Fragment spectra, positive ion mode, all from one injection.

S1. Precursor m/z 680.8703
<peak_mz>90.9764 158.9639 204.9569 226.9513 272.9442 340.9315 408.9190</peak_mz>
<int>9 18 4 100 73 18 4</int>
Reads as inorganic or metal-containing ion. tR 0.7 min.

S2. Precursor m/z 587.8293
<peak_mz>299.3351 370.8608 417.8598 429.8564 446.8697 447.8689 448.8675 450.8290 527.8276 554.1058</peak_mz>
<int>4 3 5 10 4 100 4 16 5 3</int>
Reads as inorganic or metal-containing ion. tR 0.9 min.

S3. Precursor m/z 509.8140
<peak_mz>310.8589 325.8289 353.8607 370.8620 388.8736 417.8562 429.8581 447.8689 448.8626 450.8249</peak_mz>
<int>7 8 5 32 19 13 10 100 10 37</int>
Reads as inorganic or metal-containing ion. tR 1.0 min.

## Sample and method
Mass spectrometer: LTQ Orbitrap Elite
Run type: standard
Material: palytoxin standard
Method: HCD 25 fragmentation
Title: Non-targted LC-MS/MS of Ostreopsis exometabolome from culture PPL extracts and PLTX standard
